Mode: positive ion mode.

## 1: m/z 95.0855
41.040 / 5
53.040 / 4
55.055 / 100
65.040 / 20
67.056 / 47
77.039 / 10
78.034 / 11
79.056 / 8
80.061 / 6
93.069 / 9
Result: Ion formula probably C7H11+. May be an in-source fragment.

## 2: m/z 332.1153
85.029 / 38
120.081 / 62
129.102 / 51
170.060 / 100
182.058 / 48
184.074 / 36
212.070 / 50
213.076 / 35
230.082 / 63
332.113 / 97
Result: Small ions: 129.102 C6H13N2O+, 120.081 C8H10N+.

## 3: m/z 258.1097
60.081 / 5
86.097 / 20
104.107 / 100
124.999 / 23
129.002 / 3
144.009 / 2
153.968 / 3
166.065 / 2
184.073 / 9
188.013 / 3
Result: Small ions: 104.107 C5H14NO+, 86.097 C5H12N+. Formula candidates: C8H21NO6P+ 0.39. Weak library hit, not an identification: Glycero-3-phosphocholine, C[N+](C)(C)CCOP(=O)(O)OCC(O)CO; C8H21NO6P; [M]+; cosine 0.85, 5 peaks.

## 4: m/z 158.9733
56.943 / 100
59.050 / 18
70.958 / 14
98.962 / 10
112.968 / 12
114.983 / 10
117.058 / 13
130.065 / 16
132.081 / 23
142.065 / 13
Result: Likely inorganic or metal-containing ion.

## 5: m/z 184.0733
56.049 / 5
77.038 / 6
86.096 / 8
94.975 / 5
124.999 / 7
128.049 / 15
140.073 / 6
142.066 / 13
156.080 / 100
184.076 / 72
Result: Assigned ions: 156.080 C11H10N+, 142.066 C10H8N+, 128.049 C9H6N+. Ion C12H10NO+, likely [M+H]+ of C12H9NO; structure open.

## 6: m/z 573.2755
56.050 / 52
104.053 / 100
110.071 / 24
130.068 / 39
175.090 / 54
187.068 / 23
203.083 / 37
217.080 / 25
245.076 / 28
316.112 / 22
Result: Small ions: 110.071 C5H8N3+.

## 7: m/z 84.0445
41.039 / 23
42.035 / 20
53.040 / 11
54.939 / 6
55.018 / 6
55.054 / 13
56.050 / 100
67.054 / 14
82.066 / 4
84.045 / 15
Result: Neutral losses: CO to 56.050, C2H2O to 42.035, HNCO to 41.039. Ion formula probably C4H6NO+. The call may need more than this one scan.

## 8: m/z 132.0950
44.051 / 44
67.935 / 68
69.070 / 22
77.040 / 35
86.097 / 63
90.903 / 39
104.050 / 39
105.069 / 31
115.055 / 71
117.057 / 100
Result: Not annotated.

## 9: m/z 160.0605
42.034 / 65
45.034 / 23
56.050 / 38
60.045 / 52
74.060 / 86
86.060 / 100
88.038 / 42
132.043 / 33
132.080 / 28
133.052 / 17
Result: Neutral losses: C2H2O3 to 86.060, C3H2O3 to 74.060. Ion formula probably C6H10NO4+. The call may need more than this one scan.
Ranked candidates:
2-(2-oxomorpholin-4-yl)acetic acid, O=C(O)CN1CCOC(=O)C1 as [M+H]+, p=0.23
N-(2-hydroxyethyl)iminodiacetic acid, O=C(O)CN(CCO)CC(=O)O as [M+H-H2O]+, p=0.16
4-(2-hydroxyethyl)morpholine-2,5-dione, O=C1CN(CCO)C(=O)CO1 as [M+H]+, p=0.05
something else, p=0.56

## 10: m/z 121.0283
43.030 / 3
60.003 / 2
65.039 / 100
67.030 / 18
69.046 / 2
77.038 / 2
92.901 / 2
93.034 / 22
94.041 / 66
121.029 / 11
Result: Neutral losses: CO to 93.034. Ion formula probably C7H5O2+. The call may need more than this one scan.
Ranked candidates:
Salicylic acid, O=C(O)c1ccccc1O as [M+H-H2O]+, p=0.30
cyclopenta[b]furan-4-one, O=C1C=Cc2occc21 as [M+H]+, p=0.07
8-oxabicyclo[3.2.1]octa-1(7),3,5-trien-2-one, O=c1ccc2ccc1o2 as [M+H]+, p=0.05
O=C1C=Cc2cocc21 as [M+H]+ (in silico), p=0.03
something else, p=0.55

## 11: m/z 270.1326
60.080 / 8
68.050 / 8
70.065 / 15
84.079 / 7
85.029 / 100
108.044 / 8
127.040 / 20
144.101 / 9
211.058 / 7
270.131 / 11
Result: Ion formula probably C13H20NO5+.

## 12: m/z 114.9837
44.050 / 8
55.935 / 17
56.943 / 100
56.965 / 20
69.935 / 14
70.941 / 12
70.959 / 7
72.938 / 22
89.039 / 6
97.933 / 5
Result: Likely inorganic or metal-containing ion.

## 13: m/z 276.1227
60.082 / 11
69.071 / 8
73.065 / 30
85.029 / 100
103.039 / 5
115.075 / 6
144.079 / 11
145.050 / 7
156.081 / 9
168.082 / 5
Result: Neutral losses: C5H8O4 to 144.079. Ion C15H18NO4+, likely [M+H]+ of C15H17NO4; structure open.

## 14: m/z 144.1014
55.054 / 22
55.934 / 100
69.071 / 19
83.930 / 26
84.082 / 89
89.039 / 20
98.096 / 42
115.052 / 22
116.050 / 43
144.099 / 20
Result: Neutral losses: CH2O2 to 98.096. Ion formula probably C7H14NO2+. Much of the strong signal is not assigned to this ion.

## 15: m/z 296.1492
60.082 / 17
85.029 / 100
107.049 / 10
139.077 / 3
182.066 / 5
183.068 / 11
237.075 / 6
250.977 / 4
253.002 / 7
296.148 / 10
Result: Formula candidates: C15H22NO5+ 0.61. The first would be C15H21NO5 as [M+H]+. Assuming C15H22NO5+: fragment formulas: 85.029 C4H5O2+, 60.082 C3H10N+.

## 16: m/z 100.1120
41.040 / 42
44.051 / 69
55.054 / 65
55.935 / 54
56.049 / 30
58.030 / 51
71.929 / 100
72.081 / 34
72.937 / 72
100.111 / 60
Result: Neutral losses: C2H4 to 72.081, C2H7N to 55.054, C4H8 to 44.051. Ion C6H14N+, likely [M+H]+ of C6H13N; structure open. Much of the strong signal is not assigned to this ion.

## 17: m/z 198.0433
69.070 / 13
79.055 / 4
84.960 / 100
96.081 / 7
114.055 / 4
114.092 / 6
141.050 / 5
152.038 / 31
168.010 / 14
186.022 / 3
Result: Likely calcium adduct ion: CaC7H12NO3+.

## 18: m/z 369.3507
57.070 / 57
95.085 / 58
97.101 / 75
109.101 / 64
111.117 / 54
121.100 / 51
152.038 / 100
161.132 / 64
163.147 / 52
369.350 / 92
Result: Small ions: 161.132 C12H17+, 109.101 C8H13+, 97.101 C7H13+.

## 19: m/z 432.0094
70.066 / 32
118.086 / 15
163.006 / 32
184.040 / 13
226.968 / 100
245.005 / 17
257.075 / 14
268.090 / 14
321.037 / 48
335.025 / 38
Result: Small ions: 118.086 C5H12NO2+.

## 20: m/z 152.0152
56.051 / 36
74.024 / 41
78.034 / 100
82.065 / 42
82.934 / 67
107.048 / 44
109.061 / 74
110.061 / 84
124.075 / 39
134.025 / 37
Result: Small ions: 78.034 C5H4N+.

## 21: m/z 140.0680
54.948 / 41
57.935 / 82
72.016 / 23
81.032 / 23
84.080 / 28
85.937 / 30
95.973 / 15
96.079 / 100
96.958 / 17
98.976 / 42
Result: Neutral losses: CO2 to 96.079. Small ions: 84.080 C5H10N+.

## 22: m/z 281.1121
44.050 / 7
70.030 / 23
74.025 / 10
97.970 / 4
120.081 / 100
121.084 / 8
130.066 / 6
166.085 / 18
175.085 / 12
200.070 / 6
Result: [M+H]+ of C13H16N2O5; best candidate, uncertain: beta-aspartyl-phenylalanine, NC(CC(=O)NC(Cc1ccccc1)C(=O)O)C(=O)O. A better scan would help confirm this.
Ranked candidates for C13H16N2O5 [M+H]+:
beta-aspartyl-phenylalanine, NC(CC(=O)NC(Cc1ccccc1)C(=O)O)C(=O)O, p=0.56
Asp-Phe, NC(CC(=O)O)C(=O)NC(Cc1ccccc1)C(=O)O, p=0.05
something else, p=0.39

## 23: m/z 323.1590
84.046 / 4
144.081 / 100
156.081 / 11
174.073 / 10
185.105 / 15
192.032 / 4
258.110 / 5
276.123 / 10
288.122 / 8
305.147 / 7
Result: Ion formula probably C16H23N2O5+.

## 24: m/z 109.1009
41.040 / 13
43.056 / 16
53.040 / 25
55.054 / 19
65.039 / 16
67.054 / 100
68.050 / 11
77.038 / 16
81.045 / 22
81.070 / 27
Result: Neutral losses: C2H4 to 81.070, C3H6 to 67.054, C5H8 to 41.040. Ion formula probably C8H13+. The call may need more than this one scan.

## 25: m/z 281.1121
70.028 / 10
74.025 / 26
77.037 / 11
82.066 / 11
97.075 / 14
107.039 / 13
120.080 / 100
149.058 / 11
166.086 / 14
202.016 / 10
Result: Main product ions: 166.086 C9H12NO2+, 120.080 C8H10N+, 97.075 C5H9N2+. Tentatively Asp-Phe, NC(CC(=O)O)C(=O)NC(Cc1ccccc1)C(=O)O or a related isomer (C13H16N2O5, [M+H]+). Likely class: Carboxylic acids and derivatives.
Ranked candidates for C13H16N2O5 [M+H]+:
Asp-Phe, NC(CC(=O)O)C(=O)NC(Cc1ccccc1)C(=O)O, p=0.58
H-phe-asp-oh, NC(Cc1ccccc1)C(=O)NC(CC(=O)O)C(=O)O, p=0.06
beta-aspartyl-phenylalanine, NC(CC(=O)NC(Cc1ccccc1)C(=O)O)C(=O)O, p=0.04
something else, p=0.32

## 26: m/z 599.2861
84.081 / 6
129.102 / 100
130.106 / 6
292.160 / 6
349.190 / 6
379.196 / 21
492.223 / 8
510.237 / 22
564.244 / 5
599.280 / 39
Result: Small ions: 129.102 C6H13N2O+, 84.081 C5H10N+.

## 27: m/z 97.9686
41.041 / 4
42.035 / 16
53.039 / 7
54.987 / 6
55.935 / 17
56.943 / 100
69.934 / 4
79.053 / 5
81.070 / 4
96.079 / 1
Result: Likely inorganic or metal-containing ion.

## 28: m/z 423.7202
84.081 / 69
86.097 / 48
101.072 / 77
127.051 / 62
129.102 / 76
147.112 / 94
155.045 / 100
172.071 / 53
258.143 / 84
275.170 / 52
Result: Small ions: 155.045 C6H7N2O3+, 147.112 C6H15N2O2+, 129.102 C6H13N2O+.

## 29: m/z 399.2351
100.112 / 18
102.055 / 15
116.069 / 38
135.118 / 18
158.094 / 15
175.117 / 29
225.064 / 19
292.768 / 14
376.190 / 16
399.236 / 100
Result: The ion is C17H31N6O5+. A better scan would help confirm this.

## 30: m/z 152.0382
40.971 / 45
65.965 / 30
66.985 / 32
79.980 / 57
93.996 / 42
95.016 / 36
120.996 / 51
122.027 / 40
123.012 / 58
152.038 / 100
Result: Neutral losses: CH2O to 122.027, CH5N to 120.996.

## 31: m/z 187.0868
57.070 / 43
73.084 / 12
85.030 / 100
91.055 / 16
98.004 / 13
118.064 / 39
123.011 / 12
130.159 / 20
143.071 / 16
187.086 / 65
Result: Ion formula probably C11H11N2O+. The call may need more than this one scan.

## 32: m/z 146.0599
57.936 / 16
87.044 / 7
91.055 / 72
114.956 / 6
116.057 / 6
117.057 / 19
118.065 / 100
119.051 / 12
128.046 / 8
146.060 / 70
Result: Neutral losses: CO to 118.065. Ion formula probably C9H8NO+. The call may need more than this one scan.

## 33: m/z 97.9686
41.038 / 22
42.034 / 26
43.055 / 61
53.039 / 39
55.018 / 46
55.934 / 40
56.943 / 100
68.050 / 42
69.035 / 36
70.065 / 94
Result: No annotation.

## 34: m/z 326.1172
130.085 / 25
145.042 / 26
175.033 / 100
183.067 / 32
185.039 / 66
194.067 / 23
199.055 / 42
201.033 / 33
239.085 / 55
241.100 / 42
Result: Not annotated.

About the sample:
Source: Homo sapiens
MS platform: 6545 Q-TOF LC/MS
Title: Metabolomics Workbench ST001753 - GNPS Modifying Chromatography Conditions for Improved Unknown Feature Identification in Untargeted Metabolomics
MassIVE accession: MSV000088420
